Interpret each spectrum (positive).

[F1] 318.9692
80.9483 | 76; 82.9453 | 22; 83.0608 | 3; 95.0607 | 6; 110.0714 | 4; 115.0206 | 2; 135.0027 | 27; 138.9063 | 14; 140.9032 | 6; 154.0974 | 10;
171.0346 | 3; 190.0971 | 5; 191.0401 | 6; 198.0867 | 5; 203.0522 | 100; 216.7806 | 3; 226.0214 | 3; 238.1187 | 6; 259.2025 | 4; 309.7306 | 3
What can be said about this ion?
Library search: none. No confident formula. Precursor loses C6H12O6 to 138.9063. Fragments with one fitting formula: 95.0607 C5H7N2+. tR 0.3 min.

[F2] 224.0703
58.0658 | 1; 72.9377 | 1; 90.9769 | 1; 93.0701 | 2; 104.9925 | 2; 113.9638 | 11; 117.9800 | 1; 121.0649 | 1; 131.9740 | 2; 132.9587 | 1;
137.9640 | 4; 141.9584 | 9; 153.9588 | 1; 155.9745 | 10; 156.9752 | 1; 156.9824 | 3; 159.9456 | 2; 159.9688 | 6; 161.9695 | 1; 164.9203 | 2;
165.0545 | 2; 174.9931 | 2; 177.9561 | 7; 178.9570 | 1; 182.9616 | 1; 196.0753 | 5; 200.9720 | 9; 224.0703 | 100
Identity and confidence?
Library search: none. No confident formula. Precursor loses CO to 196.0753. Fragments with one fitting formula: 121.0649 C8H9O+, 93.0701 C7H9+. tR 0.5 min.

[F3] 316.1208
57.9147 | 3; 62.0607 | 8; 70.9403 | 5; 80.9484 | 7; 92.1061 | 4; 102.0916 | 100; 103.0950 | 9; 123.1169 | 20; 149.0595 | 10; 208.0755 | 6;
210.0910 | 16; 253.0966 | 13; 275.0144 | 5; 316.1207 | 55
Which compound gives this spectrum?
Best ion formula, uncertain: C14H22NO5S+. Another ion of the same compound would help confirm this. (p = 0.69). tR 2.2 min.
Peaks: 62.0607 C2H8NO+ | 102.0916 C5H12NO+ | 123.1169 C9H15+ | 149.0595 C9H9O2+ | 208.0755 C14H10NO+ | 210.0910 C14H12NO+ | 316.1207 precursor

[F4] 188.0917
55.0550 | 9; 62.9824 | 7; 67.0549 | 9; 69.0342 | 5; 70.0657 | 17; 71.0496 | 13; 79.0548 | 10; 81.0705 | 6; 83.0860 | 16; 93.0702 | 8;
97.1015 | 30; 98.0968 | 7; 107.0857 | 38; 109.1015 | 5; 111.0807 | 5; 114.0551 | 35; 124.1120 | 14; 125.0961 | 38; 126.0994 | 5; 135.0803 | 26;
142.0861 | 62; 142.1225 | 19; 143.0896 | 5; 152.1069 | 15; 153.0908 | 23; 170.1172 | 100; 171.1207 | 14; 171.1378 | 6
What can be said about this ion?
Best ion formula, uncertain: C8H14NO4+. tR 2.5 min.

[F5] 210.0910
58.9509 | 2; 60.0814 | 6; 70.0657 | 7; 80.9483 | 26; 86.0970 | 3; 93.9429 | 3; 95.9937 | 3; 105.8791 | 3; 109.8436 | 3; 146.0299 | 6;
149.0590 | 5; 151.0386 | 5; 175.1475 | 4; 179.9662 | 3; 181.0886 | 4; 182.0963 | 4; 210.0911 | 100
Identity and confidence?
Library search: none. No confident formula. Precursor loses CO to 182.0963. Fragments with one fitting formula: 86.0970 C5H12N+. tR 2.5 min.

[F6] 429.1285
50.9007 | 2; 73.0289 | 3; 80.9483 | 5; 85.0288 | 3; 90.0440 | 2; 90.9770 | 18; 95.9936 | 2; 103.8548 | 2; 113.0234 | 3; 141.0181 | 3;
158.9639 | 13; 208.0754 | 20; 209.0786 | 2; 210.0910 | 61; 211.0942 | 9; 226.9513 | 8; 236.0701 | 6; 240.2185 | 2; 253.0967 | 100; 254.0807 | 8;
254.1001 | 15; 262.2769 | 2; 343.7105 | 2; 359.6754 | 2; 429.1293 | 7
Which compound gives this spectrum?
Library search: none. Formula candidates: C21H21N2O8+, score 0.54. If right, neutral C21H20N2O8, [M+H]+. If C21H21N2O8+: assigned ions: 254.0807 C15H12NO3+, 253.0967 C15H13N2O2+, 236.0701 C15H10NO2+, 210.0910 C14H12NO+, 208.0754 C14H10NO+. Precursor loses C6H8O6 to 253.0967. tR 2.6 min.

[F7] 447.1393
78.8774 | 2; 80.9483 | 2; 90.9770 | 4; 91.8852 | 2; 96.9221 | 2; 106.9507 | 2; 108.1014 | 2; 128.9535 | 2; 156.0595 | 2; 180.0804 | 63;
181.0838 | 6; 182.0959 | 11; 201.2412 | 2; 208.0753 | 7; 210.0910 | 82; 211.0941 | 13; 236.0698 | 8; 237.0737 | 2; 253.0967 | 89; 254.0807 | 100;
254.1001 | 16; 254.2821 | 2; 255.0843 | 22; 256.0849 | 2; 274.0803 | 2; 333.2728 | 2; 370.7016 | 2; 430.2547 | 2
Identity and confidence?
Tentatively NC(=O)N1c2ccccc2C(O)C(OC2OC(C(=O)O)C(O)C(O)C2O)c2ccccc21 or a related isomer (C21H22N2O9, [M+H]+). (p = 0.61). tR 2.7 min.
Peaks: 180.0804 C13H10N+ | 182.0959 C13H12N+ | 208.0753 C14H10NO+ | 210.0910 C14H12NO+ | 236.0698 C15H10NO2+ | 253.0967 C15H13N2O2+ | 254.0807 C15H12NO3+
Chance of each structure for C21H22N2O9 [M+H]+: 61% NC(=O)N1c2ccccc2C(O)C(OC2OC(C(=O)O)C(O)C(O)C2O)c2ccccc21 | 39% none of these

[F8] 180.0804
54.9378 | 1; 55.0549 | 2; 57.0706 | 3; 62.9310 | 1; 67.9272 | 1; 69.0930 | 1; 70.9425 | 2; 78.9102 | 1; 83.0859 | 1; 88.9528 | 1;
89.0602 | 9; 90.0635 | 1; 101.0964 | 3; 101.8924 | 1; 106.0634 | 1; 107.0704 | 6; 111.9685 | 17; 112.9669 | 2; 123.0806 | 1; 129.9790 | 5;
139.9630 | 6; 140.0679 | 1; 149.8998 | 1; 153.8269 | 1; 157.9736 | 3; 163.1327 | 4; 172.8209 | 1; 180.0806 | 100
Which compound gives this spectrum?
Ion formula C13H10N+; adduct and structure open. Possibly formed in the source. tR 2.8 min.

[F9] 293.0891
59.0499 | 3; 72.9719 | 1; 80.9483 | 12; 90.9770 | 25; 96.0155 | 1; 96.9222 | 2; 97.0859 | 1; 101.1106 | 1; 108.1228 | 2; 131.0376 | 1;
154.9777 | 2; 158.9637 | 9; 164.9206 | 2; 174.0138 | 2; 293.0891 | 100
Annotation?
Ion formula C15H14N2NaO3+; adduct and structure open. Another ion of the same compound would help confirm this. tR 2.9 min.

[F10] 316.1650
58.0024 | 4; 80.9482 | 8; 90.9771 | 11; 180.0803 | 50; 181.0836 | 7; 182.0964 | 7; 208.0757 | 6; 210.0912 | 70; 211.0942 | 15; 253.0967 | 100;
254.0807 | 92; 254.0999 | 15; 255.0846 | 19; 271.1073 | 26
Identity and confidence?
Best ion formula, uncertain: C17H22N3O3+. Another ion of the same compound would help confirm this. (p = 0.71). tR 2.9 min.
Peaks: 180.0803 C13H10N+ | 182.0964 C13H12N+ | 208.0757 C14H10NO+ | 210.0912 C14H12NO+ | 253.0967 C15H13N2O2+ | 271.1073 C15H15N2O3+

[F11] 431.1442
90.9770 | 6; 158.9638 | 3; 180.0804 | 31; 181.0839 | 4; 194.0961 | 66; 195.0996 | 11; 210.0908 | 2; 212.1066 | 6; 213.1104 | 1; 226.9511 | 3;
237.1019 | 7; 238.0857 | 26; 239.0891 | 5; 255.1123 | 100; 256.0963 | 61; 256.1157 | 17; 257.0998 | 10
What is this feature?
[M+H]+ of C21H22N2O8; probably NC(=O)N1c2ccccc2CC(OC2OC(C(=O)O)C(O)C(O)C2O)c2ccccc21 or a near isomer. Class: Benzazepines. (p = 0.75). tR 3.1 min.
Peaks: 180.0804 C13H10N+ | 194.0961 C14H12N+ | 212.1066 C14H14NO+ | 237.1019 C15H13N2O+ | 238.0857 C15H12NO2+ | 255.1123 C15H15N2O2+ | 256.0963 C15H14NO3+
Chance of each structure for C21H22N2O8 [M+H]+: 75% NC(=O)N1c2ccccc2CC(OC2OC(C(=O)O)C(O)C(O)C2O)c2ccccc21 | 25% none of these

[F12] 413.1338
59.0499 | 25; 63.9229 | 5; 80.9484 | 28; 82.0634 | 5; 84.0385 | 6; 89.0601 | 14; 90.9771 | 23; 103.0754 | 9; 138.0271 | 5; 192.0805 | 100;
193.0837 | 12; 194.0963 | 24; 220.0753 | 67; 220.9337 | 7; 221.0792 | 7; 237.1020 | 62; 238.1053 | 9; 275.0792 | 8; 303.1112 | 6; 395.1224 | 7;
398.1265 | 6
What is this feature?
[M+H]+ of C21H20N2O7; best candidate, uncertain: carbamazepine N-glucuronide, O=C(O)C1OC(NC(=O)N2c3ccccc3C=Cc3ccccc32)C(O)C(O)C1O. Class: Benzazepines. (p = 0.51). tR 3.2 min.
Peaks: 59.0499 C3H7O+ | 89.0601 C4H9O2+ | 103.0754 C5H11O2+ | 192.0805 C14H10N+ | 194.0963 C14H12N+ | 220.0753 C15H10NO+ | 237.1020 C15H13N2O+
Chance of each structure for C21H20N2O7 [M+H]+: 51% carbamazepine N-glucuronide, O=C(O)C1OC(NC(=O)N2c3ccccc3C=Cc3ccccc32)C(O)C(O)C1O | 3% O=C(O)C1OC(O)C(NC(=O)N2c3ccccc3C=Cc3ccccc32)C(O)C1O (in silico) | 46% none of these

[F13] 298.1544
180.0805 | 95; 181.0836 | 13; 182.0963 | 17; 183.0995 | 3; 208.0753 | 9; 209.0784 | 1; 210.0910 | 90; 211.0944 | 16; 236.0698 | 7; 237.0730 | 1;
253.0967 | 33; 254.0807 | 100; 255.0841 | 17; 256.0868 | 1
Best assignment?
Best ion formula, uncertain: C17H20N3O2+. (p = 0.90). tR 3.2 min.
Peaks: 180.0805 C13H10N+ | 182.0963 C13H12N+ | 208.0753 C14H10NO+ | 210.0910 C14H12NO+ | 253.0967 C15H13N2O2+

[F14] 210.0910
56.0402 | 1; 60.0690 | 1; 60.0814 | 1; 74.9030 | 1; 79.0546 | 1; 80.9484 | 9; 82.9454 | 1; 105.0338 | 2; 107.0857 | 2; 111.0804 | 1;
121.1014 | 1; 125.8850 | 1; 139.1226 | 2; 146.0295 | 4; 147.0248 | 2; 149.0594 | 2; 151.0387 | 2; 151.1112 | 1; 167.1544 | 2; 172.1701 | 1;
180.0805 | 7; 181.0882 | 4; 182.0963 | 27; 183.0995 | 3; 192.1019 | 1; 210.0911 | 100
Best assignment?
C14H12NO+; most likely C14H11NO as [M+H]+. No structure assigned. (p = 0.89). tR 3.2 min.
Peaks: 105.0338 C7H5O+ | 180.0805 C13H10N+ | 181.0882 C13H11N+• | 182.0963 C13H12N+ | 210.0911 precursor

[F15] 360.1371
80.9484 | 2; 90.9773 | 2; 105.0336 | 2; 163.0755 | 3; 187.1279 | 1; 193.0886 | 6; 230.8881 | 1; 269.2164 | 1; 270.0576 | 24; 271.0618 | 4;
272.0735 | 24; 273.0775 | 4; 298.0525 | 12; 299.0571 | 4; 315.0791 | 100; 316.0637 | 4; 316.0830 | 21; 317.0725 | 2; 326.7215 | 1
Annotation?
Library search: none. Formula candidates: C18H22N3O3S+, score 0.35. Precursor loses C2H7N to 315.0791. tR 3.3 min.

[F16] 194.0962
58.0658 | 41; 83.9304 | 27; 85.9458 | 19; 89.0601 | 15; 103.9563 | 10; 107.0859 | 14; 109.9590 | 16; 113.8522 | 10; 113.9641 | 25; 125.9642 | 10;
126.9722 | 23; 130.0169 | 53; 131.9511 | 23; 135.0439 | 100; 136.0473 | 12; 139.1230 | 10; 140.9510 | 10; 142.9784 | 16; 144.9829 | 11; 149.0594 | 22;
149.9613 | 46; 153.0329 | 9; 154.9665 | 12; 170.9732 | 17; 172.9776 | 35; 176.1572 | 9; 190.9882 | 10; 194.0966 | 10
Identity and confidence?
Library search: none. No confident formula. Fragments with one fitting formula: 89.0601 C4H9O2+. tR 3.3 min.

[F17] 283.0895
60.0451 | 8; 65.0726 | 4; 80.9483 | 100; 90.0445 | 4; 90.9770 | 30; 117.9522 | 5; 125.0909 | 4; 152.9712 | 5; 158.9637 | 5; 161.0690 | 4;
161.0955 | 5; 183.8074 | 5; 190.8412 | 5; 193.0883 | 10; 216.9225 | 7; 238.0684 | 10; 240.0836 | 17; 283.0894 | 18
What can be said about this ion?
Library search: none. No confident formula. Precursor loses HNCO to 240.0836, CH3NO to 238.0684. tR 4.1 min.

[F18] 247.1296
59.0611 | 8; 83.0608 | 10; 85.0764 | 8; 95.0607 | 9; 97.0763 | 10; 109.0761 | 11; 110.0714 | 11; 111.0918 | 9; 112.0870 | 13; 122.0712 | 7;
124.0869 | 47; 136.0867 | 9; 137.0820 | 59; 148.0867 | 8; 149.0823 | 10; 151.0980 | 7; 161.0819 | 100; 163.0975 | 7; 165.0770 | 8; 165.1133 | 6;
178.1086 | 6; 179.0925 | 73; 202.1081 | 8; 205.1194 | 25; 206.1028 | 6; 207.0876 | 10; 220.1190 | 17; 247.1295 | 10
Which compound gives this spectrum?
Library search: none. Formula candidates: C11H15N6O+, score 0.16. Precursor loses HCN to 220.1190, C2H2O to 205.1194. Fragments with one fitting formula: 165.1133 C8H13N4+, 163.0975 C8H11N4+, 161.0819 C8H9N4+, 151.0980 C7H11N4+, 149.0823 C7H9N4+, 148.0867 C8H10N3+, 137.0820 C6H9N4+, 136.0867 C7H10N3+, 124.0869 C6H10N3+, 122.0712 C6H8N3+, 112.0870 C5H10N3+, 111.0918 C6H11N2+, 110.0714 C5H8N3+, 109.0761 C6H9N2+, 97.0763 C5H9N2+, 95.0607 C5H7N2+, 85.0764 C4H9N2+, 83.0608 C4H7N2+. tR 7.6 min.

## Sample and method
Organism or sample type: Homo sapiens
Mass spectrometer: Q Exactive
Sample: material: blood plasma
Project: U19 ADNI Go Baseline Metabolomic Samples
Tags: plasma
Accession: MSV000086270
